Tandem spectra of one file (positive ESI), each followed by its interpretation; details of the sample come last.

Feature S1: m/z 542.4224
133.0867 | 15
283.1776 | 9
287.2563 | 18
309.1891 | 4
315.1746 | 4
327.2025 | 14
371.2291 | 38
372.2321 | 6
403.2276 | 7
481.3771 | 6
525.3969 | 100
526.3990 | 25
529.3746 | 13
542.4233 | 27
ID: C27H60NO9+; most likely C27H56O9 as [M+NH4]+. No structure assigned. Estimated probability 0.73. Observed at 1517 s.
Structure candidates for C27H56O9 [M+NH4]+, most likely first: 0.49 CCCCCCCCCCCOCCOCCOCCOCCOCCOCCOCCOCCO; 0.51 other
Annotated peaks: 133.0867: C6H13O3+; 287.2563: C17H35O3+; 327.2025: C14H31O8+; 371.2291: C16H35O9+ (loss of C11H25N); 525.3969: C27H57O9+ (loss of NH3); 542.4233: C27H60NO9+ (precursor)

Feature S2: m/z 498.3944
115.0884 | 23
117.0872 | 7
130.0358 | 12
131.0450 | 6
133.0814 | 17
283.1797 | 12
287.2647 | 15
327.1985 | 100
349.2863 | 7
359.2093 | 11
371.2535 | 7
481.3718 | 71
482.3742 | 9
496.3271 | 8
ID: Best ion formula, uncertain: C25H56NO8+. A better scan would help confirm this. Estimated probability 0.70. Observed at 1530 s.
Structure candidates for C25H52O8 [M+NH4]+, most likely first: 0.31 CCCCCCCCCCCOCCOCCOCCOCCOCCOCCOCCO; 0.69 other
Annotated peaks: 327.1985: C14H31O8+ (loss of C11H25N); 481.3718: C25H53O8+ (loss of NH3)

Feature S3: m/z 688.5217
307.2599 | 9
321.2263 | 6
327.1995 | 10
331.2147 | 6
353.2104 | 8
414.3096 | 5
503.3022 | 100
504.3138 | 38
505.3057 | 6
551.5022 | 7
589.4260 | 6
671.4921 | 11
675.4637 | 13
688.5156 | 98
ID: Neutral losses: NH3 to 671.4921. Formula candidates: C38H75NO7P+ (83% of fragment height). If right, neutral C38H74NO7P, [M+H]+. If C38H75NO7P+: fragments: 671.4921 C38H72O7P+, 589.4260 C32H62O7P+, 551.5022 C35H67O4+, 414.3096 C23H45NO3P+, 307.2599 C20H35O2+. Observed at 1574 s.

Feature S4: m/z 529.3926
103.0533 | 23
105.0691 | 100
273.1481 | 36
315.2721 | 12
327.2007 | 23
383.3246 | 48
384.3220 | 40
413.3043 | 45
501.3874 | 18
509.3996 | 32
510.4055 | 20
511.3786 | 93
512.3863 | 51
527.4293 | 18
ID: Neutral losses: H2O to 511.3786. Formula candidates: C27H53N4O6+ (80% of fragment height). Observed at 1601 s.

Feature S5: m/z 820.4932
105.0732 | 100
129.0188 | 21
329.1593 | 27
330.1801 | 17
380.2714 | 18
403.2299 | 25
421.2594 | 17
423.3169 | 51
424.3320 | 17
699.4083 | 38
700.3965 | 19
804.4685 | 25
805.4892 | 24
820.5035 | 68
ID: No annotation. Observed at 1625 s.

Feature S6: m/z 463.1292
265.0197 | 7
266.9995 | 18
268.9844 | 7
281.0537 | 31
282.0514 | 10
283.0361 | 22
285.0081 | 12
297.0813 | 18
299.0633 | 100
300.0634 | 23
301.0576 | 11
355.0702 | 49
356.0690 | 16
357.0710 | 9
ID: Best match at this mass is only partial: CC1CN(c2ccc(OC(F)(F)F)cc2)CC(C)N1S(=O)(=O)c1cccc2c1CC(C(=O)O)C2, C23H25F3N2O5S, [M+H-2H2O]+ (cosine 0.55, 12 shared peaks). Observed at 1672 s.

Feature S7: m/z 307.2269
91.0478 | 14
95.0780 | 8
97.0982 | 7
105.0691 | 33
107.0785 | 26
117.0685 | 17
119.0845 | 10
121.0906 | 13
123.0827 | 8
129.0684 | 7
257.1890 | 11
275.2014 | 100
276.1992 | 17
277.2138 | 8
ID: Neutral losses: CH4O to 275.2014. Formula candidates: C19H31O3+ (52% of fragment height). Observed at 1687 s.

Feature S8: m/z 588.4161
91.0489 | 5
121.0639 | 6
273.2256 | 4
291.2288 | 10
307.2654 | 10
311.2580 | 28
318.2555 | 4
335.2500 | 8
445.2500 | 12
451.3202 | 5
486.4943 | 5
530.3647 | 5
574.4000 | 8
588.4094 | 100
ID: Formula candidates: C30H58N3O8+ (77% of fragment height). Observed at 1691 s.

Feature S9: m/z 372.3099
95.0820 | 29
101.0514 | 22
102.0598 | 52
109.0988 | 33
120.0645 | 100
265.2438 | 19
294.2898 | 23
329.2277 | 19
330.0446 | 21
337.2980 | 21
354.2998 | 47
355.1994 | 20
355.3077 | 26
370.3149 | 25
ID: Ion formula C21H42NO4+; adduct and structure open. Observed at 1697 s.

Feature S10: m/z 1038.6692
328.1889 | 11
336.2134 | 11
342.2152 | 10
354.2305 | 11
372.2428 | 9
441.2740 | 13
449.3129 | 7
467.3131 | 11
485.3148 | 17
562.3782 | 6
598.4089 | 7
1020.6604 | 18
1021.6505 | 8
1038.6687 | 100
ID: Neutral losses: NH3 to 1021.6505, H2O to 1020.6604. Observed at 1711 s.

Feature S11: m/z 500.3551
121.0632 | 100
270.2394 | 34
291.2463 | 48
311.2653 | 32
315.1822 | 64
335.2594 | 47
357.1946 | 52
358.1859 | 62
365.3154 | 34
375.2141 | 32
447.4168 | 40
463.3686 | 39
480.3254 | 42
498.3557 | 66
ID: Not annotated. Observed at 1711 s.

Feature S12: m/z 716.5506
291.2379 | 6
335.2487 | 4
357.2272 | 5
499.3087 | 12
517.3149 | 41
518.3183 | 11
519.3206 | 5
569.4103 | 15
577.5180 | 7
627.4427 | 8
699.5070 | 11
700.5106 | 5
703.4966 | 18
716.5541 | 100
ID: No confident match or formula. Observed at 1738 s.

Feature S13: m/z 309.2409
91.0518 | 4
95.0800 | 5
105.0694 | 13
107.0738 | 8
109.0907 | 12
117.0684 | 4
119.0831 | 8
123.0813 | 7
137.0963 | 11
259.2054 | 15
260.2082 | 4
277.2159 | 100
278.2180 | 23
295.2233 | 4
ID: C19H33O3+; most likely C19H32O3 as [M+H]+. No structure assigned. Estimated probability 0.81. Observed at 1742 s.
Annotated peaks: 105.0694: C8H9+; 123.0813: C8H11O+ (loss of C11H22O2); 137.0963: C9H13O+ (loss of C10H20O2); 259.2054: C18H27O+ (loss of CH6O2); 277.2159: C18H29O2+ (loss of CH4O)

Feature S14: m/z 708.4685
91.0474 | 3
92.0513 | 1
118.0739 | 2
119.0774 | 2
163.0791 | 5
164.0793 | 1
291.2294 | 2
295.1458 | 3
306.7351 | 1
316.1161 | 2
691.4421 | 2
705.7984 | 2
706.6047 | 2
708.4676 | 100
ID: Neutral losses: NH3 to 691.4421. Observed at 1811 s.

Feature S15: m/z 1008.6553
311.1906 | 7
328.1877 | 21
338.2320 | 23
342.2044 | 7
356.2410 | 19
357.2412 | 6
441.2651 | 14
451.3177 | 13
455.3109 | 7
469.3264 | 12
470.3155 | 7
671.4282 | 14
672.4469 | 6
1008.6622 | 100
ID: [M+H]+ of C51H89N7O13; probably Surfactin A, CC(C)CCCCCCCC1CC(=O)NC(CCC(=O)O)C(=O)NC(CC(C)C)C(=O)NC(CC(C)C)C(=O)NC(C(C)C)C(=O)NC(CC(=O)O)C(=O)NC(CC(C)C)C(=O)NC(CC(C)C)C(=O)O1 or a near isomer. Class: Peptidomimetics. Estimated probability 0.75. Observed at 1845 s.
Structure candidates for C51H89N7O13 [M+H]+, most likely first: 0.43 Surfactin A, CC(C)CCCCCCCC1CC(=O)NC(CCC(=O)O)C(=O)NC(CC(C)C)C(=O)NC(CC(C)C)C(=O)NC(C(C)C)C(=O)NC(CC(=O)O)C(=O)NC(CC(C)C)C(=O)NC(CC(C)C)C(=O)O1; 0.11 CCC(C)CCCCCCC1CC(=O)NC(CCC(=O)O)C(=O)NC(CC(C)C)C(=O)NC(CC(C)C)C(=O)NC(C(C)C)C(=O)NC(CC(=O)O)C(=O)NC(CC(C)C)C(=O)NC(CC(C)C)C(=O)O1; 0.46 other
Annotated peaks: 311.1906: C11H27N4O6+; 1008.6622: C51H90N7O13+ (precursor)

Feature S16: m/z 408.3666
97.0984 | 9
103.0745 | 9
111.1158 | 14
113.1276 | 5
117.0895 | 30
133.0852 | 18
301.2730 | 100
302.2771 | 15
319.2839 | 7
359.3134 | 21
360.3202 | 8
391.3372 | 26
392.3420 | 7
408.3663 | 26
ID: C22H50NO5+; most likely C22H46O5 as [M+NH4]+. No structure assigned. Observed at 1882 s.

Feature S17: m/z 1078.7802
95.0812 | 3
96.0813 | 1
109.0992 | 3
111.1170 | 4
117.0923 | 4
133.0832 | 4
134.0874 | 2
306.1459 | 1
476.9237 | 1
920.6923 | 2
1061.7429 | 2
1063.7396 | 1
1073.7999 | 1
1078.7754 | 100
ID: Fragments with one fitting formula: 117.0923 C6H13O2+, 111.1170 C8H15+, 96.0813 C6H10N+. Observed at 1947 s.

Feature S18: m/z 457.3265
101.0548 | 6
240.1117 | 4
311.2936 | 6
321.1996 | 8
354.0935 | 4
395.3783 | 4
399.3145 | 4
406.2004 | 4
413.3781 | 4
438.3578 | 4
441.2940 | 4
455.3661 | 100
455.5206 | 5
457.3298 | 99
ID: Best ion formula, uncertain: C24H50KO5+. Another ion of the same compound would help confirm this. Observed at 2025 s.

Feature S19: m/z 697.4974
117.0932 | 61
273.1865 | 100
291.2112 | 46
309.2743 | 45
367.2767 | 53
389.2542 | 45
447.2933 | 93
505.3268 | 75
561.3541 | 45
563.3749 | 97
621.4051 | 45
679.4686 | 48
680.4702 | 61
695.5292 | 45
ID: Neutral losses: NH3 to 680.4702. Observed at 2070 s.

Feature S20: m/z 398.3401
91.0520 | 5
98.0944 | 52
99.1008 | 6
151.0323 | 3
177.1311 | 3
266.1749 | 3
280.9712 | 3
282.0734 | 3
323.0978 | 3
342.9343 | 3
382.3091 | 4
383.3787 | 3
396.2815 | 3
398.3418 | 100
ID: Tentatively Solanidine, CC1CCC2C(C)C3C(CC4C5CC=C6CC(O)CCC6(C)C5CCC43C)N2C1 (C27H43NO, [M+H]+). Class: Steroids and steroid derivatives. Estimated probability 0.61. Observed at 2458 s.
Structure candidates for C27H43NO [M+H]+, most likely first: 0.61 Solanidine, CC1CCC2C(C)C3C(CC4C5CC=C6CC(O)CCC6(C)C5CCC43C)N2C1; 0.04 CC1CCC2C(C)C3C(CC4C5CCC6=CC(O)CCC6(C)C5CCC43C)N2C1; 0.35 other
Annotated peaks: 91.0520: C7H7+; 98.0944: C6H12N+; 382.3091: C26H40NO+ (loss of CH4); 398.3418: C27H44NO+ (precursor)

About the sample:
Sample origin: Bacillus axarquiensis
MS platform: micrOTOF-Q II
Study design: Marine bacteria isolates were grown in A1 liquid medium and extracted with ethyl acetate for molecular networking. Isolates are annotated with insecticidal and cytotoxic activity and origin.
Extract: ethyl acetate
Insecticidal activity class: C
Material: bacterial culture extract
Medium: A1 liquid medium
Method: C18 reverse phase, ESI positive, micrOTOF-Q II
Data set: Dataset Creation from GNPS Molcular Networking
